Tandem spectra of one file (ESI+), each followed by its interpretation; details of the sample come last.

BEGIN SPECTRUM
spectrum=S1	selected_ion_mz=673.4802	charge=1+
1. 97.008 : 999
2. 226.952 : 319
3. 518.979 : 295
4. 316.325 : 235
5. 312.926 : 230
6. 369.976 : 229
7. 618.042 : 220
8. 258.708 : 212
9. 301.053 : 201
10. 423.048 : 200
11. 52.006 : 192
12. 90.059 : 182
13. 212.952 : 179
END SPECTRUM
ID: The ion is C39H70KO6+. This ion alone may not settle the call. Much of the strong signal is not assigned to this ion. tR 752 s. Collision energy 27.5.

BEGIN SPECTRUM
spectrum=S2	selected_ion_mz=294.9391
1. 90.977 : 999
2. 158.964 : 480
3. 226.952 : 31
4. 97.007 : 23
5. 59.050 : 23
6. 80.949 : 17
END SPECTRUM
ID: Likely inorganic or metal-containing ion. Estimated probability 0.80. tR 753 s. Collision energy 27.5.

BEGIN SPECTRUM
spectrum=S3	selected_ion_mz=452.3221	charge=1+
1. 163.133 : 999 (C8H19O3+ (*OCCOCCOCCCC))
2. 89.060 : 983 (C4H9O2+)
3. 155.071 : 643 (C8H11O3+)
4. 133.086 : 616 (C6H13O3+)
5. 145.123 : 590 (C8H17O2+ (*CCOCCOCCCC))
6. 217.108 : 359 (C10H17O5+)
7. 317.197 : 285
8. 255.159 : 198
9. 239.149 : 185 (C10H23O6+)
10. 107.071 : 177 (C4H11O3+)
11. 97.006 : 174
12. 157.086 : 158 (C8H13O3+)
13. 149.117 : 153 (C7H17O3+)
14. 173.081 : 134 (C8H13O4+)
15. 101.097 : 131 (C6H13O+ (*CCOCCCC))
16. 261.134 : 100
17. 97.009 : 71
18. 57.071 : 68 (C4H9+ (*CCCC))
19. 151.097 : 62 (C6H15O4+)
20. 248.883 : 46
21. 111.045 : 41 (C6H7O2+)
22. 178.120 : 40
END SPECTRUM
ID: Likely Bis[2-(2-butoxyethoxy)ethyl] hexandioate, CCCCOCCOCCOC(=O)CCCCC(=O)OCCOCCOCCCC (C22H42O8, [M+NH4]+). Estimated probability 0.71. tR 751 s. Collision energy 27.5.
Candidates for C22H42O8 [M+NH4]+, with the chance of each: Bis[2-(2-butoxyethoxy)ethyl] hexandioate, CCCCOCCOCCOC(=O)CCCCC(=O)OCCOCCOCCCC: 71% | none of these: 29%

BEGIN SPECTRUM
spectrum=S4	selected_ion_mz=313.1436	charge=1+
1. 91.055 : 999 (C7H7+)
2. 149.024 : 305 (C8H5O3+)
3. 159.021 : 149
4. 215.084 : 108
5. 275.141 : 63
6. 209.081 : 55 (C11H13O4+)
7. 191.071 : 45 (C11H11O3+)
8. 57.071 : 37
9. 59.050 : 36
10. 219.079 : 32
11. 97.006 : 26
12. 167.034 : 14
13. 128.954 : 11
END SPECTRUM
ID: Likely Benzyl butyl phthalate, CCCCOC(=O)c1ccccc1C(=O)OCc1ccccc1 or a close isomer (C19H20O4, [M+H]+). Class: Benzene and substituted derivatives. Estimated probability 0.83. tR 745 s. Collision energy 27.5.
Candidates for C19H20O4 [M+H]+, with the chance of each: Benzyl butyl phthalate, CCCCOC(=O)c1ccccc1C(=O)OCc1ccccc1: 83% | none of these: 17%

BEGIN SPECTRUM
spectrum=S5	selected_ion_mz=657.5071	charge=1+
1. 657.508 : 999 (C39H70NaO6+ precursor)
2. 381.301 : 387 (C23H41O4+)
3. 403.283 : 310 (C23H40NaO4+)
4. 547.473 : 224
5. 569.455 : 167 (C35H62NaO4+ (C4H8O2 lost))
6. 237.222 : 85 (C16H29O+)
7. 71.050 : 76 (C4H7O+)
8. 73.056 : 52
9. 81.071 : 50 (C6H9+)
10. 121.102 : 48 (C9H13+)
11. 95.086 : 46 (C7H11+)
12. 135.117 : 45 (C10H15+)
13. 83.086 : 42 (C6H11+)
14. 97.102 : 42 (C7H13+)
15. 69.071 : 38 (C5H9+)
16. 67.055 : 28 (C5H7+)
17. 219.211 : 28 (C16H27+)
18. 111.117 : 26 (C8H15+)
19. 109.102 : 24 (C8H13+)
20. 89.060 : 24
21. 123.117 : 23 (C9H15+)
22. 137.133 : 22 (C10H17+)
END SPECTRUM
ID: Tentative composition C39H70NaO6+. tR 744 s. Collision energy 27.5.

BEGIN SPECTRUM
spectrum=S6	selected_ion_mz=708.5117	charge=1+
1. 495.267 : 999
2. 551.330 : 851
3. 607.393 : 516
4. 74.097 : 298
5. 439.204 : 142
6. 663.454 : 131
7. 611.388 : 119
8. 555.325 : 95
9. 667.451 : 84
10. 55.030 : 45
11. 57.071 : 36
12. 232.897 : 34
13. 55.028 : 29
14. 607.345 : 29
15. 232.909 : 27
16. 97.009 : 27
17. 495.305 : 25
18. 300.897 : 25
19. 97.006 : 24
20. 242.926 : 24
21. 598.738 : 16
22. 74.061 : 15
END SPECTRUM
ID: Mass differences fit C2H7N to 663.454. Low-mass fragments fit 74.097 C4H12N+. Formula: undetermined. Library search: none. tR 747 s. Collision energy 27.5.

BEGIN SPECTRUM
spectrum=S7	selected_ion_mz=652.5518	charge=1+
1. 381.301 : 999 (C23H41O4+)
2. 547.473 : 258 (C35H63O4+)
3. 71.050 : 221 (C4H7O+)
4. 237.222 : 182 (C16H29O+)
5. 81.071 : 132 (C6H9+)
6. 121.102 : 120 (C9H13+)
7. 135.117 : 114 (C10H15+)
8. 95.086 : 113 (C7H11+)
9. 83.086 : 105 (C6H11+)
10. 97.102 : 100 (C7H13+)
11. 69.071 : 81 (C5H9+)
12. 89.060 : 80
13. 67.055 : 71 (C5H7+)
14. 219.211 : 68 (C16H27+)
15. 123.117 : 66 (C9H15+)
16. 109.102 : 62 (C8H13+)
17. 137.133 : 50 (C10H17+)
18. 149.133 : 50 (C11H17+)
19. 111.117 : 48 (C8H15+)
20. 107.086 : 27
21. 57.071 : 26
22. 93.070 : 23
END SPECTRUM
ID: Tentative composition C39H74NO6+. tR 744 s. Collision energy 27.5.

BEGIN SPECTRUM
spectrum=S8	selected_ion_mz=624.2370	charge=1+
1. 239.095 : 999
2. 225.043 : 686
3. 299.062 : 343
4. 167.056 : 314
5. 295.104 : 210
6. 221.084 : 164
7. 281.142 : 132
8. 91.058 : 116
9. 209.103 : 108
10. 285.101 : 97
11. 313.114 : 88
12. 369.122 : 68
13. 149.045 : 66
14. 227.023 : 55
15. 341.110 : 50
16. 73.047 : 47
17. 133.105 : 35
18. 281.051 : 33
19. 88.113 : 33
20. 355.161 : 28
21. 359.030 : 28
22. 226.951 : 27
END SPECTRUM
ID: Likely siloxane background ion. Estimated probability 0.95. tR 747 s. Collision energy 27.5.

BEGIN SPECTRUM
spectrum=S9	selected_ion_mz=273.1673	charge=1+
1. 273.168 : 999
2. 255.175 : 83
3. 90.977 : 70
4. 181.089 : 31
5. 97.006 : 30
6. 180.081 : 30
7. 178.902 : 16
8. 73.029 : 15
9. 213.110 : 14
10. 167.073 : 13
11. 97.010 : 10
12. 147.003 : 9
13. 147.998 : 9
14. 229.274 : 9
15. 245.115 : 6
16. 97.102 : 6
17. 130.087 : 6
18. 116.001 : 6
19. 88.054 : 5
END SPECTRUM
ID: The ion is C12H26NaO5+. This ion alone may not settle the call. tR 753 s. Collision energy 27.5.

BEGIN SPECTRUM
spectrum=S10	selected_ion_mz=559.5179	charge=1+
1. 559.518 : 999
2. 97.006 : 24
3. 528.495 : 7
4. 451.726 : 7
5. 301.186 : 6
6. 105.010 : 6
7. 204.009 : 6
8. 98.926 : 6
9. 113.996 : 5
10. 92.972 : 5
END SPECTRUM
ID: The ion is C34H68N2NaO2+. This ion alone may not settle the call. tR 748 s. Collision energy 27.5.

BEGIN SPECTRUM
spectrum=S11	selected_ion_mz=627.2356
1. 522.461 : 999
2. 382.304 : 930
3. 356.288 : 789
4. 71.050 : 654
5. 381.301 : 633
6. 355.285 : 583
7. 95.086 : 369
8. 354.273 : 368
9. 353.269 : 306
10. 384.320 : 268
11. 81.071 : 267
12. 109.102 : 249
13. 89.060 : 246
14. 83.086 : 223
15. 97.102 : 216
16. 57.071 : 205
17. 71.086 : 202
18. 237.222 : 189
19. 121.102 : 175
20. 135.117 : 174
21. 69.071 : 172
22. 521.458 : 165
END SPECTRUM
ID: Low-mass fragments fit 135.117 C10H15+, 121.102 C9H13+, 109.102 C8H13+, 97.102 C7H13+, 95.086 C7H11+, 89.060 C4H9O2+, 83.086 C6H11+, 81.071 C6H9+, 71.086 C5H11+, 71.050 C4H7O+, 69.071 C5H9+. Formula: undetermined. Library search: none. The spectrum may be mixed. tR 751 s. Collision energy 27.5.

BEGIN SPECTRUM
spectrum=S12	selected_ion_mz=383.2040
1. 383.205 : 999 (C18H32NaO7+ precursor)
2. 327.142 : 141 (C14H24NaO7+ (C4H8 lost))
3. 267.121 : 84 (C12H20NaO5+)
4. 97.008 : 72
5. 71.050 : 69 (C4H7O+)
6. 81.071 : 38 (C6H9+)
7. 71.086 : 35 (C5H11+)
8. 128.954 : 34
9. 97.005 : 34
10. 83.086 : 33 (C6H11+)
11. 62.983 : 32
12. 332.087 : 31
13. 85.102 : 31 (C6H13+)
14. 174.185 : 28
15. 80.083 : 27
16. 199.871 : 27
17. 64.009 : 27
18. 289.245 : 26
19. 82.946 : 26
20. 307.938 : 26
21. 81.023 : 26
22. 57.071 : 23 (C4H9+)
END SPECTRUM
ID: Tentatively Tributyl citrate, CCCCOC(=O)CC(O)(CC(=O)OCCCC)C(=O)OCCCC (C18H32O7, [M+Na]+). Estimated probability 0.67. tR 752 s. Collision energy 27.5.
Candidates for C18H32O7 [M+Na]+, with the chance of each: Tributyl citrate, CCCCOC(=O)CC(O)(CC(=O)OCCCC)C(=O)OCCCC: 67% | none of these: 33%

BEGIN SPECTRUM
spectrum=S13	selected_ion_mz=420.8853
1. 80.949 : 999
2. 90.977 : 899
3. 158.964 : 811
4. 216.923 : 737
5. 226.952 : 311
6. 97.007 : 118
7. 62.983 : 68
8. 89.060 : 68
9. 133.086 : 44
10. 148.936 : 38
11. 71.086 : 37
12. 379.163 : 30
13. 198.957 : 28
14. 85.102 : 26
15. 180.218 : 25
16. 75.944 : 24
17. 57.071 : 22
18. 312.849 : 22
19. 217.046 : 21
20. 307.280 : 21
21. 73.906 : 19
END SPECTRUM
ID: Likely inorganic or metal-containing ion. Estimated probability 0.80. tR 748 s. Collision energy 27.5.

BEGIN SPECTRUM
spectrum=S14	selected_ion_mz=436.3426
1. 149.024 : 999 (C8H5O3+)
2. 232.908 : 410
3. 167.034 : 371 (C8H7O4+)
4. 71.086 : 313 (C5H11+)
5. 96.922 : 201
6. 164.921 : 189
7. 191.071 : 179 (C11H11O3+)
8. 209.081 : 177 (C11H13O4+)
9. 57.071 : 176 (C4H9+)
10. 97.006 : 59
11. 300.897 : 55
12. 106.951 : 52
13. 113.133 : 48 (C8H17+)
14. 89.060 : 42
15. 128.954 : 41
16. 97.009 : 34
17. 416.493 : 30
18. 391.321 : 30
19. 331.095 : 28
20. 195.213 : 28
21. 133.086 : 28
22. 59.966 : 25
END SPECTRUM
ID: [M+NH4]+ of C26H42O4; a weak lead is Diisononyl phthalate, CC(C)CCCCCCOC(=O)c1ccccc1C(=O)OCCCCCCC(C)C or something close to it. Class: Benzene and substituted derivatives. Estimated probability 0.68. tR 744 s. Collision energy 27.5.
Candidates for C26H42O4 [M+NH4]+, with the chance of each: Diisononyl phthalate, CC(C)CCCCCCOC(=O)c1ccccc1C(=O)OCCCCCCC(C)C: 27% | 3-O-pentadecyl 1-O-propyl benzene-1,3-dicarboxylate, CCCCCCCCCCCCCCCOC(=O)c1cccc(C(=O)OCCC)c1: 3% | Dinonyl phthalate, CCCCCCCCCOC(=O)c1ccccc1C(=O)OCCCCCCCCC: 3% | Octyl decyl phthalate, CCCCCCCCCCOC(=O)c1ccccc1C(=O)OCCCCCCCC: 3% | none of these: 64%

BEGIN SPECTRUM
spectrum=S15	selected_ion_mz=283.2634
1. 283.264 : 999 (C18H35O2+ precursor)
2. 95.086 : 492 (C7H11+)
3. 81.071 : 363 (C6H9+)
4. 109.102 : 318 (C8H13+)
5. 97.102 : 288 (C7H13+)
6. 89.060 : 276
7. 83.086 : 259 (C6H11+)
8. 171.024 : 240
9. 69.071 : 233 (C5H9+)
10. 135.117 : 225 (C10H15+)
11. 123.117 : 191 (C9H15+)
12. 164.921 : 186
13. 67.055 : 174 (C5H7+)
14. 114.962 : 169
15. 147.999 : 165
16. 133.086 : 155
17. 121.102 : 151 (C9H13+)
18. 247.243 : 143 (C18H31+ (2 H2O lost))
19. 97.008 : 137
20. 149.133 : 135 (C11H17+)
21. 57.071 : 130 (C4H9+)
22. 137.133 : 119 (C10H17+)
END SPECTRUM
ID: C18H35O2+; most likely C18H34O2 as [M+H]+. No structure assigned. Estimated probability 0.78. tR 743 s. Collision energy 27.5.

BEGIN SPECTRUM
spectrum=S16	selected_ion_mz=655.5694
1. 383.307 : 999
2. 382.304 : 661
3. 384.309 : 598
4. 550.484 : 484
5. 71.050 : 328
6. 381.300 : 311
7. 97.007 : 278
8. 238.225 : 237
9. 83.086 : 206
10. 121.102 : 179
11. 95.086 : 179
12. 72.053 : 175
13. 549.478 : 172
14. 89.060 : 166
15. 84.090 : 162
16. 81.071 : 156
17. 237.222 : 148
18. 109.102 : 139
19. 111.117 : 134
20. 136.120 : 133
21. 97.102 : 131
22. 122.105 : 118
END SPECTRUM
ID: Low-mass fragments fit 121.102 C9H13+, 111.117 C8H15+, 109.102 C8H13+, 97.102 C7H13+, 95.086 C7H11+, 89.060 C4H9O2+, 83.086 C6H11+, 81.071 C6H9+, 71.050 C4H7O+. Formula: undetermined. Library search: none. tR 746 s. Collision energy 27.5.

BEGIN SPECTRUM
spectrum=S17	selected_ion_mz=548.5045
1. 163.112 : 999 (C11H15O+)
2. 81.071 : 420 (C6H9+)
3. 205.123 : 377 (C13H17O2+)
4. 149.060 : 365 (C9H9O2+)
5. 216.923 : 334
6. 218.920 : 305
7. 97.102 : 262 (C7H13+)
8. 69.071 : 243 (C5H9+)
9. 83.086 : 224 (C6H11+)
10. 95.086 : 216 (C7H11+)
11. 226.952 : 214
12. 135.117 : 207 (C10H15+)
13. 121.102 : 168 (C9H13+)
14. 67.055 : 165 (C5H7+)
15. 107.050 : 148 (C7H7O+)
16. 109.102 : 144 (C8H13+)
17. 80.949 : 124
18. 158.964 : 114
19. 82.946 : 108
20. 57.071 : 107 (C4H9+)
21. 137.133 : 106 (C10H17+)
22. 82.074 : 105
END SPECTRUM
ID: [M+NH4]+ of C35H62O3; a weak lead is Irganox 1076, CCCCCCCCCCCCCCCCCCOC(=O)CCc1cc(C(C)(C)C)c(O)c(C(C)(C)C)c1 or something close to it. Class: Fatty Acyls. A better scan would help confirm this. Estimated probability 0.68. tR 743 s. Collision energy 27.5.
Candidates for C35H62O3 [M+NH4]+, with the chance of each: docosyl 3-(3-tert-butyl-4-hydroxyphenyl)propanoate, CCCCCCCCCCCCCCCCCCCCCCOC(=O)CCc1ccc(O)c(C(C)(C)C)c1: 30% | Irganox 1076, CCCCCCCCCCCCCCCCCCOC(=O)CCc1cc(C(C)(C)C)c(O)c(C(C)(C)C)c1: 12% | octadecyl 3-(2,5-ditert-butyl-4-hydroxyphenyl)propanoate, CCCCCCCCCCCCCCCCCCOC(=O)CCc1cc(C(C)(C)C)c(O)cc1C(C)(C)C: 3% | none of these: 55%

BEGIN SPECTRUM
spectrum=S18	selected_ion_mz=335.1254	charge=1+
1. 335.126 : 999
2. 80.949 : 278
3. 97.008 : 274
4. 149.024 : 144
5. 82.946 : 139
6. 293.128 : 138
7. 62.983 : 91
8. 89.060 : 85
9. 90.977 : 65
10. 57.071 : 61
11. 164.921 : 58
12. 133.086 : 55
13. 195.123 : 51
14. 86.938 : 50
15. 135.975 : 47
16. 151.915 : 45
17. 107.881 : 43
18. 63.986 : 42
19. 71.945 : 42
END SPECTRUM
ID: The ion is C19H20NaO4+. This ion alone may not settle the call. tR 746 s. Collision energy 27.5.

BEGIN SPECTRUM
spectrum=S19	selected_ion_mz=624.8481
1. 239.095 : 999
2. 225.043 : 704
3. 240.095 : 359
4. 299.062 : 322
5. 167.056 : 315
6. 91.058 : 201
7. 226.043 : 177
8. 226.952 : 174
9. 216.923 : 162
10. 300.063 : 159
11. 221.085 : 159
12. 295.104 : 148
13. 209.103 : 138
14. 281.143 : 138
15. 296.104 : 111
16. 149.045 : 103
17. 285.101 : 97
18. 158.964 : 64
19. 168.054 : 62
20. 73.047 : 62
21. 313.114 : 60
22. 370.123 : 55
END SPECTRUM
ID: Likely inorganic or metal-containing ion. A better scan would help confirm this. Estimated probability 0.78. The spectrum may be mixed. tR 743 s. Collision energy 27.5.

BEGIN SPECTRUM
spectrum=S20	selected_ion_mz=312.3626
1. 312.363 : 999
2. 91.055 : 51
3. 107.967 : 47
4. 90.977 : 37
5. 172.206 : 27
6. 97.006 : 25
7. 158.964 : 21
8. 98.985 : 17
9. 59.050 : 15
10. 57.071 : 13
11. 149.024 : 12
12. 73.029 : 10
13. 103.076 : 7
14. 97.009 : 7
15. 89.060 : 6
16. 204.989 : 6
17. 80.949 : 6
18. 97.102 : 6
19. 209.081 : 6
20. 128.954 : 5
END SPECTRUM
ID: Tentative composition C21H46N+. The call may need more than this one scan. tR 745 s. Collision energy 27.5.

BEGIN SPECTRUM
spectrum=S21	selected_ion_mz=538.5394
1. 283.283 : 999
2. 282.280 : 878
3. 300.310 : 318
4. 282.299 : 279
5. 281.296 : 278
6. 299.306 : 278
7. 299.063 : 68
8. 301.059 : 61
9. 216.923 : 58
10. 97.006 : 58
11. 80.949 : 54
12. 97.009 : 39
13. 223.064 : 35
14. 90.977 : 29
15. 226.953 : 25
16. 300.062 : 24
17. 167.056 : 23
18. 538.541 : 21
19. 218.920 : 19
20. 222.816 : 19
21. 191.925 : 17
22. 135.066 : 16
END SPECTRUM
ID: The ion is C34H69N2O2+. What was isolated is the M+1 isotope of that ion. tR 748 s. Collision energy 27.5.

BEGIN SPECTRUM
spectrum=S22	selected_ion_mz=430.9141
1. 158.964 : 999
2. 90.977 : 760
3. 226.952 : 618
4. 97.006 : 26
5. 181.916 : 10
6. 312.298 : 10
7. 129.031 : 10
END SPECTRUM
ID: Likely salt cluster ion: C6H6O12Na7+. Estimated probability 0.84. tR 747 s. Collision energy 27.5.

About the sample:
Species: Homo sapiens
Instrument: Thermo Q Exactive Orbitrap
Study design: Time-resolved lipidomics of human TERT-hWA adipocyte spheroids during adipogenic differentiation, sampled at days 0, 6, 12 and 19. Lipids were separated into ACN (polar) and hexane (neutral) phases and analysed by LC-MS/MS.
Sample metadata: treatment: adipogenic differentiation cocktail; strain: TERT-hWA; extract: hexane phase; material: Adipocyte spheroids; method: hexane phase; reversed phase C18; positive mode; time: day 19
Dataset: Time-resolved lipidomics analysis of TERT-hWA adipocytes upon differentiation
